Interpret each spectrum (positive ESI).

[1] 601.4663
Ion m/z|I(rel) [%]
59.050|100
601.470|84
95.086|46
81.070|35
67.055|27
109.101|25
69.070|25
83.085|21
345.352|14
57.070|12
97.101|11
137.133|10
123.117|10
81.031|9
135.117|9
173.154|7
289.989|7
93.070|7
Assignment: Tentative formulas, best first: C34H65O8+, score 0.72. Top candidate: [M+H]+ of C34H64O8. If C34H65O8+: main product ions: 345.352 C25H45+, 173.154 C10H21O2+, 137.133 C10H17+, 135.117 C10H15+, 123.117 C9H15+, 109.101 C8H13+, 97.101 C7H13+, 95.086 C7H11+, 93.070 C7H9+, 83.085 C6H11+, 81.070 C6H9+, 69.070 C5H9+, 67.055 C5H7+, 59.050 C3H7O+, 57.070 C4H9+. tR 539 s.

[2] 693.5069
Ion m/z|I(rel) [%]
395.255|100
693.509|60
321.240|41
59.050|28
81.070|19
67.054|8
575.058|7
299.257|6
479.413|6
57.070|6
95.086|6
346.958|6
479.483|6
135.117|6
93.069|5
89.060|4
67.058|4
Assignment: Likely cholic acid-C18:2, CCCCCC=CCC=CCCCCCCCC(=O)OC1CCC2(C)C(C1)CC(O)C1C2CC(O)C2(C)C(C(C)CCC(=O)O)CCC12 or a close isomer (C42H70O6, [M+Na]+). This scan alone may not settle the call. Estimated probability 0.77. tR 547 s.
Peak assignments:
  693.509 C42H70NaO6+ (precursor)
  479.483 C32H63O2+
  395.255 C24H36NaO3+
  321.240 C18H34NaO3+
  299.257 C18H35O3+
  135.117 C10H15+
  95.086 C7H11+
  93.069 C7H9+
  81.070 C6H9+
  67.054 C5H7+
  59.050 C3H7O+
  57.070 C4H9+
Chance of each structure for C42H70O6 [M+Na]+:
  cholic acid-C18:2, CCCCCC=CCC=CCCCCCCCC(=O)OC1CCC2(C)C(C1)CC(O)C1C2CC(O)C2(C)C(C(C)CCC(=O)O)CCC12 (0.40)
  something else (0.60)

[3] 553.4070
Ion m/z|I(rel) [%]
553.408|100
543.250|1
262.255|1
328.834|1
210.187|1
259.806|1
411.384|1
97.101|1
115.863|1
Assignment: Tentative composition C30H58NaO7+. Another ion of the same compound would help confirm this. tR 554 s.

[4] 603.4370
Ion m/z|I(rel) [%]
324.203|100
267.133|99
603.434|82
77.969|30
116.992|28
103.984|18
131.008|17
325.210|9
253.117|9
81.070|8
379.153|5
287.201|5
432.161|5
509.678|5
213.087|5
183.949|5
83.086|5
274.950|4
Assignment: By mass alone: 81.070 C6H9+. Tentative formulas, best first: C35H59N2O6+, score 0.31. tR 563 s.

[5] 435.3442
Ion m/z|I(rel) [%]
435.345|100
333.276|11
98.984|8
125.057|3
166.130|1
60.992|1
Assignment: Tentative formulas, best first: C25H48NaO4+, score 0.14. tR 564 s.

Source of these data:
Source: Homo sapiens
Acquired on: Q Exactive
Study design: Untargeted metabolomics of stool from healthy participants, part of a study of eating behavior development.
Clinical group: healthy
Method: C18 RP-UHPLC, Q Exactive, positive mode
Material: stool
Extract: ethanol-water (9:1)
Project: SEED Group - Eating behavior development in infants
Tags: Metabolomics
MassIVE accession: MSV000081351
